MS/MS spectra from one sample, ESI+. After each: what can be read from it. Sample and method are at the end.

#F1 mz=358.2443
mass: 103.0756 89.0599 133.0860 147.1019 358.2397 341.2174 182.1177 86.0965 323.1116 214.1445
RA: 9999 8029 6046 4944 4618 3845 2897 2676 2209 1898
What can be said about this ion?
Fragments with one fitting formula: 147.1019 C7H15O3+, 133.0860 C6H13O3+, 103.0756 C5H11O2+, 89.0599 C4H9O2+, 86.0965 C5H12N+. Formula: undetermined. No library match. RT = 4.0 min

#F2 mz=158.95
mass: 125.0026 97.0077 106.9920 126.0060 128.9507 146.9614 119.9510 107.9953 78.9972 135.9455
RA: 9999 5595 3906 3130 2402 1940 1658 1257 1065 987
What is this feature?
Reads as inorganic or metal-containing ion. Estimated probability 0.80. RT = 0.8 min

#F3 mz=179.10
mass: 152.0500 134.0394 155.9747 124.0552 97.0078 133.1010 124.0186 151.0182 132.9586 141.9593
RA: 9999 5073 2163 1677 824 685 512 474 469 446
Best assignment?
Formula: undetermined. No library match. RT = 0.5 min

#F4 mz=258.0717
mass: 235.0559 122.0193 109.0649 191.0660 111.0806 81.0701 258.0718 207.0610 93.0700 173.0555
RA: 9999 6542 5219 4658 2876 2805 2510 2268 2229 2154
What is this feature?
Fragments with one fitting formula: 173.0555 C6H9N2O4+. Formula: undetermined. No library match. RT = 4.5 min

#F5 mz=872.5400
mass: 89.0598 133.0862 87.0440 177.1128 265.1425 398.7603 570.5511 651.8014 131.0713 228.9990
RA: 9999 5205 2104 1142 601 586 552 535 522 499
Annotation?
Fragments with one fitting formula: 133.0862 C6H13O3+, 89.0598 C4H9O2+, 87.0440 C4H7O2+. Formula: undetermined. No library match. RT = 5.3 min

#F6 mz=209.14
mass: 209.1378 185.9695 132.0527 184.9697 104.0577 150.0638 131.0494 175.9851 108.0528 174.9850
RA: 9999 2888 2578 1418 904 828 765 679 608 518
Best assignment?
Formula: undetermined. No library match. RT = 2.1 min

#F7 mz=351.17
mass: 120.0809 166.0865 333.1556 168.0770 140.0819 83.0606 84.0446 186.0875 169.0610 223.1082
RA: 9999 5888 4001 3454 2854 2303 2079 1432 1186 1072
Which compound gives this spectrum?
Fragments with one fitting formula: 169.0610 C7H9N2O3+, 140.0819 C6H10N3O+, 120.0809 C8H10N+, 84.0446 C4H6NO+, 83.0606 C4H7N2+. Formula: undetermined. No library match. RT = 2.8 min

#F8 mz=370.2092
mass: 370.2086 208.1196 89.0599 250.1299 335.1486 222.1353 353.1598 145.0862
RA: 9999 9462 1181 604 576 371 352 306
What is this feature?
Fragments with one fitting formula: 89.0599 C4H9O2+. Formula: undetermined. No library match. RT = 5.5 min

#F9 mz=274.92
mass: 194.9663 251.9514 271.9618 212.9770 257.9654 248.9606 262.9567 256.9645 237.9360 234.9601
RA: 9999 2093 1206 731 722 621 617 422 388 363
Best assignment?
Reads as inorganic or metal-containing ion. Estimated probability 0.65. RT = 0.5 min

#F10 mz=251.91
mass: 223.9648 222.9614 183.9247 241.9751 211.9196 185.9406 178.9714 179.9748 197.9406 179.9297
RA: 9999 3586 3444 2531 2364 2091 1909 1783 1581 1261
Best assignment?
Reads as inorganic or metal-containing ion. Estimated probability 0.80. RT = 1.8 min

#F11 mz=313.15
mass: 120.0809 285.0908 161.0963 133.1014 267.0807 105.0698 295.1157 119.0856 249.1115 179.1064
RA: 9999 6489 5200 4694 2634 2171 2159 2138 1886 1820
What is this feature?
Fragments with one fitting formula: 120.0809 C8H10N+, 105.0698 C8H9+. Formula: undetermined. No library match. RT = 4.6 min

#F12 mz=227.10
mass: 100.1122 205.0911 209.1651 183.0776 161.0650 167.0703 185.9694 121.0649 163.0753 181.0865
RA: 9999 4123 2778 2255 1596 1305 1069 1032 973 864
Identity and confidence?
Fragments with one fitting formula: 100.1122 C6H14N+. Formula: undetermined. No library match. RT = 3.8 min

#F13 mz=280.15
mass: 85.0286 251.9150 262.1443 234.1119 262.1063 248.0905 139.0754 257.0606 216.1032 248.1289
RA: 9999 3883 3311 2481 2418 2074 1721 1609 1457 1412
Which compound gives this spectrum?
Fragments with one fitting formula: 85.0286 C4H5O2+. Formula: undetermined. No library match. RT = 3.8 min

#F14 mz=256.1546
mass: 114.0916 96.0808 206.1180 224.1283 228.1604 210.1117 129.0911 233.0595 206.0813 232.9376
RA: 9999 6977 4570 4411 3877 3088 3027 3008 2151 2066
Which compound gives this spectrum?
Fragments with one fitting formula: 129.0911 C7H13O2+, 114.0916 C6H12NO+, 96.0808 C6H10N+. Formula: undetermined. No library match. RT = 4.2 min

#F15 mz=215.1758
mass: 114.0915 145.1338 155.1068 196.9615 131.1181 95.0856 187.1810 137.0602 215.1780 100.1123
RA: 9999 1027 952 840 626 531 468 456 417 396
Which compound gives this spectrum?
Fragments with one fitting formula: 155.1068 C9H15O2+, 145.1338 C7H17N2O+, 131.1181 C6H15N2O+, 114.0915 C6H12NO+, 95.0856 C7H11+. Formula: undetermined. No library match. RT = 4.1 min

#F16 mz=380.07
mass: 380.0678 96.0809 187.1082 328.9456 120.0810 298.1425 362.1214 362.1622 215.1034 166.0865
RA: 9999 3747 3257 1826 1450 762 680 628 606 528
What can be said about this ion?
Fragments with one fitting formula: 120.0810 C8H10N+, 96.0809 C6H10N+. Formula: undetermined. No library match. RT = 4.0 min

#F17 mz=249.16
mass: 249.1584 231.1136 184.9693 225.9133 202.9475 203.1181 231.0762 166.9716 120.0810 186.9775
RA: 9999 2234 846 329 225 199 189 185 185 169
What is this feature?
Fragments with one fitting formula: 120.0810 C8H10N+. Formula: undetermined. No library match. RT = 2.9 min

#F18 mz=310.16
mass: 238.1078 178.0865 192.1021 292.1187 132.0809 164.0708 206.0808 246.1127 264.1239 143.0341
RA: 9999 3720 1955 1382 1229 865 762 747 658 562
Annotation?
Probably not a sample metabolite as such: calcium adduct ion, CaC11H30N2O3S+. Estimated probability 0.54. RT = 4.5 min

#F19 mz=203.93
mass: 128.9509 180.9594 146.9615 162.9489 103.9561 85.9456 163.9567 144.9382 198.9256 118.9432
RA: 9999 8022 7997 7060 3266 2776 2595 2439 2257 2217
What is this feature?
Reads as inorganic or metal-containing ion. Estimated probability 0.80. RT = 0.7 min

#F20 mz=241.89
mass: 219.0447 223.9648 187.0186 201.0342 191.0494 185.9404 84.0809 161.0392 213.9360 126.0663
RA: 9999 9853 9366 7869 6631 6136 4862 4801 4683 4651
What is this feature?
Formula: undetermined. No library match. RT = 0.8 min

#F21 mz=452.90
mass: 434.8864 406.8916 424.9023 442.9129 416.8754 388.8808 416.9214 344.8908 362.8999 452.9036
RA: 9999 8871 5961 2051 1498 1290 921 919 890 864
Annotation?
Reads as inorganic or metal-containing ion. Estimated probability 0.80. RT = 0.6 min

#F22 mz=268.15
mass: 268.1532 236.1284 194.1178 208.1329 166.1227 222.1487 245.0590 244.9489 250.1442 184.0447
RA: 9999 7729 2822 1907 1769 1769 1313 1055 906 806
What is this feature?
Formula: undetermined. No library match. RT = 4.7 min

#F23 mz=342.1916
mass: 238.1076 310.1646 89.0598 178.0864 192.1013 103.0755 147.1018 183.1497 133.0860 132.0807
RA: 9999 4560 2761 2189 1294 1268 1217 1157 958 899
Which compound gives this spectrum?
Fragments with one fitting formula: 147.1018 C7H15O3+, 133.0860 C6H13O3+, 132.0807 C9H10N+, 103.0755 C5H11O2+, 89.0598 C4H9O2+. Formula: undetermined. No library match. RT = 4.5 min

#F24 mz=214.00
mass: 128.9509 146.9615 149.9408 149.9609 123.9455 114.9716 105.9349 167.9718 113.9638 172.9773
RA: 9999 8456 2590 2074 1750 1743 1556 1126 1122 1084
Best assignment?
Reads as inorganic or metal-containing ion. Estimated probability 0.80. RT = 0.8 min

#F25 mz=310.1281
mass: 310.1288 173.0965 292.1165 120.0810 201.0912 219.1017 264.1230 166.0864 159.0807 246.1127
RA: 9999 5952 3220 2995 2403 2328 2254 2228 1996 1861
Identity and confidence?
Fragments with one fitting formula: 120.0810 C8H10N+. Formula: undetermined. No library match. RT = 2.4 min

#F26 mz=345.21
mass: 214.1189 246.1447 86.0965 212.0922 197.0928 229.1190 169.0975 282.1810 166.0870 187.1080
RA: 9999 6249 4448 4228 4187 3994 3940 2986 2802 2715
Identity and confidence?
Fragments with one fitting formula: 86.0965 C5H12N+. Formula: undetermined. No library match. RT = 3.4 min

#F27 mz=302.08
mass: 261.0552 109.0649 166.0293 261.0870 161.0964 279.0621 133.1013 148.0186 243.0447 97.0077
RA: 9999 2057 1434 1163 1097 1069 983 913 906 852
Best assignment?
Fragments with one fitting formula: 133.1013 C10H13+, 109.0649 C7H9O+. Formula: undetermined. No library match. RT = 4.5 min

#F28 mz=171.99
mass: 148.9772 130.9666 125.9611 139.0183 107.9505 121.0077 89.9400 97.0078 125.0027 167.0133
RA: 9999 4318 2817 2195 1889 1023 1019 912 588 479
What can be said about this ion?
Reads as inorganic or metal-containing ion. Estimated probability 0.80. RT = 1.1 min

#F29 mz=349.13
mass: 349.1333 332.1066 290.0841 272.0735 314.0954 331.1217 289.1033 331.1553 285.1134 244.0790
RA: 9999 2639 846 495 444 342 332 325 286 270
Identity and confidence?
Formula: undetermined. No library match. RT = 4.3 min

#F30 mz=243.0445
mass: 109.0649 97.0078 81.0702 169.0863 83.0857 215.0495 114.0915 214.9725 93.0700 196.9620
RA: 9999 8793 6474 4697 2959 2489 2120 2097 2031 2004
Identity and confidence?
Fragments with one fitting formula: 109.0649 C7H9O+, 93.0700 C7H9+, 81.0702 C6H9+. Formula: undetermined. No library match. RT = 4.5 min

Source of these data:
Species named by the depositors: Pseudonitzschia
MS platform: Q-Exactive
Study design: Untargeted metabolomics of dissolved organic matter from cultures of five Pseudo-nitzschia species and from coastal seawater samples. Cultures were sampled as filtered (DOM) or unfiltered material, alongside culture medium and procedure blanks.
Sample: material: coastal seawater dissolved organic matter; setting: coastal seawater site; extract: unfiltered
Data set: Pseudonitzschia Metabolomes
Accession: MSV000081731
